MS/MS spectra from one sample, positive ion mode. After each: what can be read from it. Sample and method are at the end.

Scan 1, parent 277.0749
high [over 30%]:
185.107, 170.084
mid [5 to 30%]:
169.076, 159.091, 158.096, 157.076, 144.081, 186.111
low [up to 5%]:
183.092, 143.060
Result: Likely calcium adduct ion: CaC14H13N4+. tR 24.6 min.

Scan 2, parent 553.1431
high [over 30%]:
185.107, 170.096
mid [5 to 30%]:
236.074, 171.104, 170.083 [C8H12NO3+], 234.060, 174.092, 186.091, 274.090, 83.061 [C4H7N2+]
Result: Best ion formula, uncertain: C26H30N2NaO6S2+. Another ion of the same compound would help confirm this. tR 24.6 min.

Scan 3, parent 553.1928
high [over 30%]:
185.107 [C12H13N2+], 170.096 [C12H12N+], 236.074, 171.104
mid [5 to 30%]:
234.059 [C12H12NO2S+], 274.089, 174.091, 186.091 [C12H12NO+], 83.061 [C4H7N2+], 318.127
Result: Ion C28H33N4O4S2+, likely [M+H]+ of C28H32N4O4S2; structure open. tR 24.6 min.

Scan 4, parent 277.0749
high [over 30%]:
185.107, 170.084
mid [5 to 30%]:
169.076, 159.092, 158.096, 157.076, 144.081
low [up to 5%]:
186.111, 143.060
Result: Likely calcium adduct ion: CaC14H13N4+. tR 24.6 min.

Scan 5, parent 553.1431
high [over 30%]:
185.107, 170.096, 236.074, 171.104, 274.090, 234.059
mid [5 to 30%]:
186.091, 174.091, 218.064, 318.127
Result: Best ion formula, uncertain: C26H30N2NaO6S2+. Another ion of the same compound would help confirm this. tR 24.7 min.

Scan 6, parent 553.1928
high [over 30%]:
185.107 [C12H13N2+], 170.096 [C12H12N+], 236.074, 171.104, 234.059 [C12H12NO2S+], 274.089
mid [5 to 30%]:
174.091, 186.091 [C12H12NO+], 318.127, 83.061 [C4H7N2+]
Result: Ion C28H33N4O4S2+, likely [M+H]+ of C28H32N4O4S2; structure open. tR 24.7 min.

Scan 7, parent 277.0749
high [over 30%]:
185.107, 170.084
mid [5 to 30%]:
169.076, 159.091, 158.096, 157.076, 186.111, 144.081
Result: Likely calcium adduct ion: CaC14H13N4+. tR 24.7 min.

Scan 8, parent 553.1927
high [over 30%]:
185.107 [C12H13N2+], 170.096 [C12H12N+], 236.074, 171.104
mid [5 to 30%]:
274.089, 234.059 [C12H12NO2S+], 174.091, 186.091 [C12H12NO+], 318.127, 235.066 [C10H11N4OS+]
Result: Ion C28H33N4O4S2+, likely [M+H]+ of C28H32N4O4S2; structure open. tR 24.7 min.

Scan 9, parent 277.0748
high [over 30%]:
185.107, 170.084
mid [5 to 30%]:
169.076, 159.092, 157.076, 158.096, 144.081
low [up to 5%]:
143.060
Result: Likely calcium adduct ion: CaC14H13N4+. tR 24.7 min.

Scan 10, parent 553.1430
high [over 30%]:
185.107, 170.096, 171.104, 274.089, 236.074, 234.059, 186.092, 174.091
mid [5 to 30%]:
235.066 [C9H15O5S+], 318.127
Result: Best ion formula, uncertain: C26H30N2NaO6S2+. Another ion of the same compound would help confirm this. tR 24.7 min.

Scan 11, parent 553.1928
high [over 30%]:
185.107 [C12H13N2+], 170.096 [C12H12N+], 274.089, 171.104, 234.059 [C12H12NO2S+], 236.074, 186.092 [C12H12NO+], 174.091
mid [5 to 30%]:
318.127, 218.064 [C12H12NOS+]
Result: Ion C28H33N4O4S2+, likely [M+H]+ of C28H32N4O4S2; structure open. tR 24.7 min.

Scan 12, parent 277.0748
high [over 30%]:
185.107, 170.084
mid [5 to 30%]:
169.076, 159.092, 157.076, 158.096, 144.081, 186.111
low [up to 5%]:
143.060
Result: Likely calcium adduct ion: CaC14H13N4+. tR 24.7 min.

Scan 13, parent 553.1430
high [over 30%]:
185.107, 170.096, 171.104, 274.089, 236.074, 234.059, 174.091, 186.091
mid [5 to 30%]:
235.066 [C9H15O5S+], 318.127
Result: Best ion formula, uncertain: C26H30N2NaO6S2+. Another ion of the same compound would help confirm this. tR 24.7 min.

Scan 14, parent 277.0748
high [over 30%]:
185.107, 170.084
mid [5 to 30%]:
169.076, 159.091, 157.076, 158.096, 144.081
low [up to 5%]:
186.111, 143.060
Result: Likely calcium adduct ion: CaC14H13N4+. tR 24.7 min.

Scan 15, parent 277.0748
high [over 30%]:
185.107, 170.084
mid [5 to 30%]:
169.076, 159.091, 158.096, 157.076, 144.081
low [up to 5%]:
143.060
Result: Likely calcium adduct ion: CaC14H13N4+. tR 24.7 min.

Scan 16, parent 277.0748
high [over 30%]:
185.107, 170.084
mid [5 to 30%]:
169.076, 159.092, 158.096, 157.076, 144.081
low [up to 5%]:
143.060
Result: Likely calcium adduct ion: CaC14H13N4+. tR 24.7 min.

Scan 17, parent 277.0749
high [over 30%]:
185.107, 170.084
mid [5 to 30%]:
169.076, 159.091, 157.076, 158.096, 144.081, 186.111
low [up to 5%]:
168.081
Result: Likely calcium adduct ion: CaC14H13N4+. tR 24.7 min.

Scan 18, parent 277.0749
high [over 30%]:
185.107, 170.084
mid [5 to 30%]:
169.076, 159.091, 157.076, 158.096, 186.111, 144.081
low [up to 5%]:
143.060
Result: Likely calcium adduct ion: CaC14H13N4+. tR 24.7 min.

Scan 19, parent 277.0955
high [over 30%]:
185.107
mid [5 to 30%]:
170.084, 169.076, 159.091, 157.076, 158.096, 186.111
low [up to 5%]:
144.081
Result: Candidate ion formulas, none certain: C17H13N2O2+, score 0.50. The first would be C17H12N2O2 as [M+H]+. Assuming C17H13N2O2+: assigned ions: 169.076 C11H9N2+, 157.076 C10H9N2+. tR 24.7 min.

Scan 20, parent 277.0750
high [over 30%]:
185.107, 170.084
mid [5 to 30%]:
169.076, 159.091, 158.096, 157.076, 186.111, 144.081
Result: Likely calcium adduct ion: CaC14H13N4+. tR 24.7 min.

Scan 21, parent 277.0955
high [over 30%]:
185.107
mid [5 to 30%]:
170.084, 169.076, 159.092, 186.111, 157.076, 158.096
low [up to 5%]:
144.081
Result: Candidate ion formulas, none certain: C17H13N2O2+, score 0.50. tR 24.8 min.

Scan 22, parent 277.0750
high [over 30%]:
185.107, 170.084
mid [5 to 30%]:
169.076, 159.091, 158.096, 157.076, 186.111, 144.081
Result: Likely calcium adduct ion: CaC14H13N4+. tR 24.8 min.

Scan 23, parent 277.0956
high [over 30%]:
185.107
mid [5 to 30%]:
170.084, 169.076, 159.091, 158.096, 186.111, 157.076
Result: Candidate ion formulas, none certain: C17H13N2O2+, score 0.54. The first would be C17H12N2O2 as [M+H]+. Assuming C17H13N2O2+: main product ions: 169.076 C11H9N2+, 157.076 C10H9N2+. tR 24.8 min.

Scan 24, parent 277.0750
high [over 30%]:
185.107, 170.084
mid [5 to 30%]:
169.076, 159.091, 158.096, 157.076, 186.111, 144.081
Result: Likely calcium adduct ion: CaC14H13N4+. tR 24.8 min.

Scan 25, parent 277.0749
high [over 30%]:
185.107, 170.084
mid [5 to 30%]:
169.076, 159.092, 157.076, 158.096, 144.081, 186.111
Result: Likely calcium adduct ion: CaC14H13N4+. tR 24.8 min.

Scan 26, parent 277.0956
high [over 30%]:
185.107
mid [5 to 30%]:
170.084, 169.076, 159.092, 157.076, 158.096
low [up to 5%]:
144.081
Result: Candidate ion formulas, none certain: C17H13N2O2+, score 0.73. The first would be C17H12N2O2 as [M+H]+. Assuming C17H13N2O2+: fragment formulas: 169.076 C11H9N2+, 157.076 C10H9N2+. tR 24.8 min.

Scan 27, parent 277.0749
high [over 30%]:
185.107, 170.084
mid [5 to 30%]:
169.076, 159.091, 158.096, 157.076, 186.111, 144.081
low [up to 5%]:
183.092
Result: Likely calcium adduct ion: CaC14H13N4+. tR 24.8 min.

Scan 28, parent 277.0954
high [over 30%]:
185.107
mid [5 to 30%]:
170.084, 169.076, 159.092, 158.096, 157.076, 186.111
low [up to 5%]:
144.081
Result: Candidate ion formulas, none certain: C17H13N2O2+, score 0.59. The first would be C17H12N2O2 as [M+H]+. Assuming C17H13N2O2+: assigned ions: 169.076 C11H9N2+, 157.076 C10H9N2+. tR 24.8 min.

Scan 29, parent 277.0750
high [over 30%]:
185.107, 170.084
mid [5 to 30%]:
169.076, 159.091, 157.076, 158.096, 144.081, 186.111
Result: Likely calcium adduct ion: CaC14H13N4+. tR 24.8 min.

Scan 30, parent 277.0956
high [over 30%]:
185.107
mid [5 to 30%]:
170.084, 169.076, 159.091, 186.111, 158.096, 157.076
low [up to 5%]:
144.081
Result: Candidate ion formulas, none certain: C17H13N2O2+, score 0.54. The first would be C17H12N2O2 as [M+H]+. Assuming C17H13N2O2+: fragments: 169.076 C11H9N2+, 157.076 C10H9N2+. tR 24.8 min.

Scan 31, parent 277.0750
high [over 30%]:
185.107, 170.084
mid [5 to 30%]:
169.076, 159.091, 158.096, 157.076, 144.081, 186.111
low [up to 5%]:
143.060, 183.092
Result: Likely calcium adduct ion: CaC14H13N4+. tR 24.8 min.

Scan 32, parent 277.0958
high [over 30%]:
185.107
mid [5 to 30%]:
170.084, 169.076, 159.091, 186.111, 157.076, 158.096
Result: Candidate ion formulas, none certain: C17H13N2O2+, score 0.78. The first would be C17H12N2O2 as [M+H]+. Assuming C17H13N2O2+: fragment formulas: 169.076 C11H9N2+, 157.076 C10H9N2+. tR 24.8 min.

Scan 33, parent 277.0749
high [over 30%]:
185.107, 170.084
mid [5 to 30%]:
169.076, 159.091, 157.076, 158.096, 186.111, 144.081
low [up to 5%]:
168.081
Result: Likely calcium adduct ion: CaC14H13N4+. tR 24.8 min.

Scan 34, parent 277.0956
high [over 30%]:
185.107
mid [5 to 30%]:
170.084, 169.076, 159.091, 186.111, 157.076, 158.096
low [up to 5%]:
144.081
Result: Candidate ion formulas, none certain: C17H13N2O2+, score 0.73. The first would be C17H12N2O2 as [M+H]+. Assuming C17H13N2O2+: assigned ions: 169.076 C11H9N2+, 157.076 C10H9N2+. tR 24.8 min.

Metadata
Source given for the study: environmental samples
Run details: method: carbonyl derivatization
Dataset: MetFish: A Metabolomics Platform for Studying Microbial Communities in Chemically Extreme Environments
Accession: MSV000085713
